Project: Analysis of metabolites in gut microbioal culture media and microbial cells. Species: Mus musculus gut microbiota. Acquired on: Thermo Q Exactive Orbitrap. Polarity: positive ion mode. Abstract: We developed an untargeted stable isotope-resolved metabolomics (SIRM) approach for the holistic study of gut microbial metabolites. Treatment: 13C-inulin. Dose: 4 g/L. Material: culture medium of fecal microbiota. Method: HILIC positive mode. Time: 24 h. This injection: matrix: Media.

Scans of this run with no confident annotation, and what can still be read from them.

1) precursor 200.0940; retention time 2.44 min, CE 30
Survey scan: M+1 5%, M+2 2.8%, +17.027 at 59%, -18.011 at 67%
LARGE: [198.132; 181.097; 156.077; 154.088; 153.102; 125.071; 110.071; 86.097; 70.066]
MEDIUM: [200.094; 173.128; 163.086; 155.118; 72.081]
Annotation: Neutral losses: CH2O2 to 154.088. Low-mass fragments fit 125.071 C6H9N2O+, 110.071 C5H8N3+, 86.097 C5H12N+, 72.081 C4H10N+, 70.066 C4H8N+. Often a marker: 110.071 (histidine immonium), 86.097 (leucine or isoleucine immonium), 70.066 (proline immonium); isomers are possible. No formula scored well. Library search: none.

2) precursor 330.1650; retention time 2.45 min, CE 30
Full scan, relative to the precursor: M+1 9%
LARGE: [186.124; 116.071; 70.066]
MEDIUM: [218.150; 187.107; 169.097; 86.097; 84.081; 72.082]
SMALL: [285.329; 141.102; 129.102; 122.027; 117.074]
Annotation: Tentative composition C14H24N3O6+. This spectrum alone may not be enough to confirm it. Confidence 0.63.
Possible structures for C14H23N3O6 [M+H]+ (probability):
- Asp-Val-Pro, CC(C)C(NC(=O)C(N)CC(=O)O)C(=O)N1CCCC1C(=O)O (0.35)
- something else (0.65)
Fragment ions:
- 70.066 = C4H8N+
- 72.082 = C4H10N+
- 84.081 = C5H10N+
- 86.097 = C5H12N+
- 116.071 = C5H10NO2+
- 129.102 = C6H13N2O+
- 141.102 = C7H13N2O+ loss of C7H11NO5
- 169.097 = C8H13N2O2+ loss of C6H11NO4
- 186.124 = C8H16N3O2+ loss of C6H8O4
- 187.107 = C8H15N2O3+ loss of C6H9NO3
- 218.150 = C9H20N3O3+ loss of C5H4O3

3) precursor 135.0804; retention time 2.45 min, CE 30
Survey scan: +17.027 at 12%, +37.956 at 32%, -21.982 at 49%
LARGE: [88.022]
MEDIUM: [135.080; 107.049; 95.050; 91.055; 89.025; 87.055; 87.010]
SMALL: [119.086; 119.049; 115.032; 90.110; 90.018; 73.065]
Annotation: Ion formula C9H11O+; adduct and structure open. Much of the strong signal is not assigned to this ion.

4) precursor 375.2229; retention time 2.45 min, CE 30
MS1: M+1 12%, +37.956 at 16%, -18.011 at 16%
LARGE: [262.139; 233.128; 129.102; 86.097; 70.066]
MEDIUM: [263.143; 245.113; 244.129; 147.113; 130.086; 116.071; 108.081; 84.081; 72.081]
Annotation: Tentatively aspartylisoleucyllysine, CCC(C)C(NC(=O)C(N)CC(=O)O)C(=O)NC(CCCCN)C(=O)O or a related isomer (C16H30N4O6, [M+H]+). Confidence 0.51.
Fragment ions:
- 70.066 = C4H8N+
- 72.081 = C4H10N+
- 84.081 = C5H10N+
- 86.097 = C5H12N+
- 108.081 = C7H10N+
- 116.071 = C5H10NO2+
- 129.102 = C6H13N2O+
- 130.086 = C6H12NO2+
- 147.113 = C6H15N2O2+
- 233.128 = C13H17N2O2+ loss of C3H14N2O4
- 244.129 = C10H18N3O4+ loss of C6H13NO2
- 245.113 = C10H17N2O5+ loss of C6H14N2O
- 262.139 = C10H20N3O5+ loss of C6H11NO

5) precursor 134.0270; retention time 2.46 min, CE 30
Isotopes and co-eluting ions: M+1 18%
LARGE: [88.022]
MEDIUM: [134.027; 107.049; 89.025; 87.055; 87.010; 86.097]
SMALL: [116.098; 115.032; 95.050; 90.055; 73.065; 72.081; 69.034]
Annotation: Neutral losses: CH2O2 to 88.022. No formula scored well. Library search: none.

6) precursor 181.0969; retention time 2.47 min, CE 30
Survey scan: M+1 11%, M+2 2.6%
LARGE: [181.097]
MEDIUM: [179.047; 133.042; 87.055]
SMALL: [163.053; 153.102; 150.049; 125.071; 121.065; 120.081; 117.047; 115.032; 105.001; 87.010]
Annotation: Tentative composition C9H13N2O2+.

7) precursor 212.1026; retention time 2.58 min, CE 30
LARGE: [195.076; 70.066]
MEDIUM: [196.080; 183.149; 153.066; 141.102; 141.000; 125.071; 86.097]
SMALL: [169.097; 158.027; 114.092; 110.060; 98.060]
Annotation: Likely formula C9H13N3O3 ([M+H]+, ion C9H14N3O3+). Confidence 0.89. The spectrum may be mixed.
Possible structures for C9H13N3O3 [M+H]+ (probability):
- NC(=O)CC1NC(=O)C2CCCN2C1=O (in silico) (0.15)
- something else (0.85)
Fragment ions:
- 70.066 = C4H8N+ loss of C5H6N2O3
- 86.097 = C5H12N+ loss of C4H2N2O3
- 98.060 = C5H8NO+ loss of C4H6N2O2
- 110.060 = C6H8NO+ loss of C3H6N2O2
- 114.092 = C6H12NO+ loss of C3H2N2O2
- 125.071 = C6H9N2O+ loss of C3H5NO2
- 141.102 = C7H13N2O+ loss of C2HNO2
- 153.066 = C7H9N2O2+ loss of C2H5NO
- 169.097 = C8H13N2O2+ loss of HNCO
- 195.076 = C9H11N2O3+ loss of NH3

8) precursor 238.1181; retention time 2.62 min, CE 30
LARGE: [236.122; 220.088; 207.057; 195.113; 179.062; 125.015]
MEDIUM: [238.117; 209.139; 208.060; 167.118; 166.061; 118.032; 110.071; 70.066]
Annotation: Ion formula C11H16N3O3+; adduct and structure open. Another ion of the same compound would help confirm this. Much of the strong signal is not assigned to this ion. The spectrum may be mixed.

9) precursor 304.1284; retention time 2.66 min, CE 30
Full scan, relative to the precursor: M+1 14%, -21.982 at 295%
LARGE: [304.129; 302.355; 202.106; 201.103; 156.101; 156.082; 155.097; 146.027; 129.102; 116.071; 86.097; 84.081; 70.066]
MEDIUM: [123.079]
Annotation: Tentative composition C15H18N3O4+. This spectrum alone may not be enough to confirm it. Confidence 0.53.
Possible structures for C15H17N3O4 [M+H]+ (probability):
- indol-3-ylacetylglutamine, NC(=O)CCC(NC(=O)Cc1c[nH]c2ccccc12)C(=O)O (0.32)
- something else (0.68)
Fragment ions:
- 70.066 = C4H8N+
- 84.081 = C5H10N+
- 86.097 = C5H12N+
- 116.071 = C5H10NO2+ loss of C10H8N2O2
- 123.079 = C6H9N3+•
- 129.102 = C6H13N2O+ loss of C9H5NO3
- 156.082 = C11H10N+ loss of C4H8N2O4
- 201.103 = C12H13N2O+ loss of C3H5NO3
- 304.129 = C15H18N3O4+ (precursor)

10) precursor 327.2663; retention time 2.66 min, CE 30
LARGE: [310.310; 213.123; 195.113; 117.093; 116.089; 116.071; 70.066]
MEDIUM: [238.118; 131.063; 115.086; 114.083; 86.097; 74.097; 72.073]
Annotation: Low-mass fragments fit 116.071 C5H10NO2+, 86.097 C5H12N+. Often a marker: 86.097 (leucine or isoleucine immonium); isomers are possible. No formula scored well. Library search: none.

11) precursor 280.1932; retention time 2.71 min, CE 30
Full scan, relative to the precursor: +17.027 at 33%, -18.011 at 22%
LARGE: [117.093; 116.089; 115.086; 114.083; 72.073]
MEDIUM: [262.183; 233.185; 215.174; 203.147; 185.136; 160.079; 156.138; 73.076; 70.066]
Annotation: Neutral losses: H2O to 262.183. Low-mass fragments fit 73.076 C3H9N2+, 70.066 C4H8N+. Often a marker: 70.066 (proline immonium); isomers are possible. No formula scored well. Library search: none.

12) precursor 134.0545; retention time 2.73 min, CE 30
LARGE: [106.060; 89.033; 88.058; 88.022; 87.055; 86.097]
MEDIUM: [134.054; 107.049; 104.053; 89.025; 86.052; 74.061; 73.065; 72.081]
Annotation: Neutral losses: CO to 106.060, CH3NO to 89.033. Low-mass fragments fit 87.055 C3H7N2O+. No formula scored well. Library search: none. The spectrum may be mixed.

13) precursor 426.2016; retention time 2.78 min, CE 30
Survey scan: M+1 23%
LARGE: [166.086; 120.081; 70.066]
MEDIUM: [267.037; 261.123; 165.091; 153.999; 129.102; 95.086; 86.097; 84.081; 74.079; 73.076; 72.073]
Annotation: Tentative composition C23H28N3O5+. This spectrum alone may not be enough to confirm it. Confidence 0.79.
Possible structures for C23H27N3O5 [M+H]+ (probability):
- Phe-Tyr-Pro, NC(Cc1ccccc1)C(=O)NC(Cc1ccc(O)cc1)C(=O)N1CCCC1C(=O)O (0.53)
- something else (0.47)
Fragment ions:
- 70.066 = C4H8N+
- 73.076 = C3H9N2+
- 84.081 = C5H10N+
- 86.097 = C5H12N+
- 95.086 = C7H11+
- 120.081 = C8H10N+
- 129.102 = C6H13N2O+
- 165.091 = C10H13O2+
- 166.086 = C9H12NO2+
- 261.123 = C14H17N2O3+ loss of C9H11NO2

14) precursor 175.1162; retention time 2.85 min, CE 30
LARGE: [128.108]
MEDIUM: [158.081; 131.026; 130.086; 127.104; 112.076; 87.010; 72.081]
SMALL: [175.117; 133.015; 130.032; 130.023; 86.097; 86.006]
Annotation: No formula scored well. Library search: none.

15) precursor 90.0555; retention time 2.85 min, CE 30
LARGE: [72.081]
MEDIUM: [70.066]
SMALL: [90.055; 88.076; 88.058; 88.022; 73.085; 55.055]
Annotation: No formula scored well. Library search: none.

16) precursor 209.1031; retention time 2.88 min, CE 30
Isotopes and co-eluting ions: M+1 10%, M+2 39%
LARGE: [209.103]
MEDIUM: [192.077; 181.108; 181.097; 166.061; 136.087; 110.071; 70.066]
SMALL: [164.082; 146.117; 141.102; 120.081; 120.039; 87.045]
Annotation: Likely formula C9H12N4O2 ([M+H]+, ion C9H13N4O2+). Confidence 0.83.
Fragment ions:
- 70.066 = C4H8N+ loss of C5H5N3O2
- 87.045 = C4H7O2+ loss of C5H6N4
- 110.071 = C5H8N3+ loss of C4H5NO2
- 120.081 = C8H10N+ loss of CH3N3O2
- 136.087 = C7H10N3+ loss of C2H3NO2
- 141.102 = C7H13N2O+ loss of C2N2O
- 164.082 = C8H10N3O+ loss of CH3NO
- 166.061 = C7H8N3O2+ loss of C2H5N
- 181.108 = C8H13N4O+ loss of CO
- 192.077 = C9H10N3O2+ loss of NH3
- 209.103 = C9H13N4O2+ (precursor)

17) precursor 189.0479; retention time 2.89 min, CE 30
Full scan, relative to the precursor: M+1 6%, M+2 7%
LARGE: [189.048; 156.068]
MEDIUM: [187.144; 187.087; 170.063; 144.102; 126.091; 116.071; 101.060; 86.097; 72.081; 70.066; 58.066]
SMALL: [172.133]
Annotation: No formula scored well. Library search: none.

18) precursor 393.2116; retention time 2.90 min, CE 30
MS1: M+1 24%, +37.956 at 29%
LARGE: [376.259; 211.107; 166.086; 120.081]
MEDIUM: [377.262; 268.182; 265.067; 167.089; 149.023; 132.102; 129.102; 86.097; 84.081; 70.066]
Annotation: Low-mass fragments fit 132.102 C6H14NO2+, 129.102 C6H13N2O+, 120.081 C8H10N+, 86.097 C5H12N+, 84.081 C5H10N+, 70.066 C4H8N+. Often a marker: 120.081 (phenylalanine immonium), 86.097 (leucine or isoleucine immonium); isomers are possible. No formula scored well. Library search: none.

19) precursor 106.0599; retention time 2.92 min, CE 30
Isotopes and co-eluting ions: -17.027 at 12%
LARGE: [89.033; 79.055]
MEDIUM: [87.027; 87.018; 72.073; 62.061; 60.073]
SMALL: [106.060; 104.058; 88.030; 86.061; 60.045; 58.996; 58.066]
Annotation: Neutral losses: NH3 to 89.033, H2S to 72.073. No formula scored well. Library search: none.

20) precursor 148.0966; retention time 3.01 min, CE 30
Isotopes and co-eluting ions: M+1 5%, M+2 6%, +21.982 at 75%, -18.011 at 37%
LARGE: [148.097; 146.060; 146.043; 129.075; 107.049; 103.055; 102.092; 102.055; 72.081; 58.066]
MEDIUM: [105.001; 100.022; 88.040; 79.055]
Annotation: Ion formula C6H14NO3+; adduct and structure open.

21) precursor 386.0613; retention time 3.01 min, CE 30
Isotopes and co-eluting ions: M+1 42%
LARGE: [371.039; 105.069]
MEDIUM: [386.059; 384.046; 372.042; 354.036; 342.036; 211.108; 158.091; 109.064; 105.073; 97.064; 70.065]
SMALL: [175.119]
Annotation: Low-mass fragments fit 70.065 C4H8N+. No formula scored well. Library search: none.

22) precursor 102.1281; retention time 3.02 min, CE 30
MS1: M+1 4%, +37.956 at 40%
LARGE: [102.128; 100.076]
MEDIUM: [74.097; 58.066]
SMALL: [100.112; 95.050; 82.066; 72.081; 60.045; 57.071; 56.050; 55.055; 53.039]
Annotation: Tentative composition C6H16N+. This spectrum alone may not be enough to confirm it.

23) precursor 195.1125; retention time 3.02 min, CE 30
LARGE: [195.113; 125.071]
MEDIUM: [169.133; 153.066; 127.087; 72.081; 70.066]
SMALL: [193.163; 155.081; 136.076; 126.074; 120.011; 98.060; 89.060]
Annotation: Likely formula C10H14N2O2 ([M+H]+, ion C10H15N2O2+). Confidence 0.84. The spectrum may be mixed.
Possible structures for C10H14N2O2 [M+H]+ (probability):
- O=C1C2CCCN2C(=O)C2CCCN12 (0.14)
- C=CCC1NC(=O)C2CCCN2C1=O (0.05)
- something else (0.81)
Fragment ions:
- 70.066 = C4H8N+ loss of C6H7NO2
- 72.081 = C4H10N+ loss of C6H5NO2
- 98.060 = C5H8NO+ loss of C5H7NO
- 125.071 = C6H9N2O+ loss of C4H6O
- 127.087 = C6H11N2O+ loss of C4H4O
- 136.076 = C8H10NO+ loss of C2H5NO
- 153.066 = C7H9N2O2+ loss of C3H6
- 155.081 = C7H11N2O2+ loss of C3H4
- 195.113 = C10H15N2O2+ (precursor)

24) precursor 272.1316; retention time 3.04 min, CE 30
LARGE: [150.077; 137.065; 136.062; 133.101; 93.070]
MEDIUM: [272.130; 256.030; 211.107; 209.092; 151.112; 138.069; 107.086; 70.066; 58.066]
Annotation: Low-mass fragments fit 151.112 C10H15O+, 133.101 C10H13+, 107.086 C8H11+, 93.070 C7H9+. No formula scored well. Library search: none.

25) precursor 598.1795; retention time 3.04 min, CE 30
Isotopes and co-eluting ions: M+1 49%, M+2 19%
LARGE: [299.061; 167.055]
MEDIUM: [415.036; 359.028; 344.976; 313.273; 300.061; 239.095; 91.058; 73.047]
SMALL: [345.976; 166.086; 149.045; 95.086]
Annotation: Likely siloxane background ion. Confidence 0.95.

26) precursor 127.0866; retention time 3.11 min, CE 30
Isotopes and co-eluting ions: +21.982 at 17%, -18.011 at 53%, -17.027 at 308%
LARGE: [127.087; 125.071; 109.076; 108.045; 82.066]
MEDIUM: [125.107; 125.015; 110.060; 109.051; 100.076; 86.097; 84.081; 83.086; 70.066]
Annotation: Likely formula C6H10N2O ([M+H]+, ion C6H11N2O+).

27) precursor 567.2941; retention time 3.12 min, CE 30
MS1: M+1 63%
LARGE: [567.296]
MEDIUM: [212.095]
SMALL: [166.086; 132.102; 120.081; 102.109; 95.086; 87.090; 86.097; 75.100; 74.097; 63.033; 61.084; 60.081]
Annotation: Low-mass fragments fit 132.102 C6H14NO2+, 120.081 C8H10N+, 95.086 C7H11+, 86.097 C5H12N+, 74.097 C4H12N+, 60.081 C3H10N+. Often a marker: 120.081 (phenylalanine immonium), 86.097 (leucine or isoleucine immonium); isomers are possible. No formula scored well. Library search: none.

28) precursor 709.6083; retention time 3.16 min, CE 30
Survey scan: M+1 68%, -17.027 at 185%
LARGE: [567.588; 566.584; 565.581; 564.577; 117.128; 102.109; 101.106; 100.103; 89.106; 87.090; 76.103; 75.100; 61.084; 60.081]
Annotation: Low-mass fragments fit 117.128 C7H17O+, 60.081 C3H10N+. No formula scored well. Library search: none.

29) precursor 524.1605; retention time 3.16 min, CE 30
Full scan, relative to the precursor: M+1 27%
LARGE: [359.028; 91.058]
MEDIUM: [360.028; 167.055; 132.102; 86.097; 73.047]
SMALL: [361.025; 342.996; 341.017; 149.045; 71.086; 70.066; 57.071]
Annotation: Likely siloxane background ion. This scan alone may not settle the call. Confidence 0.93.
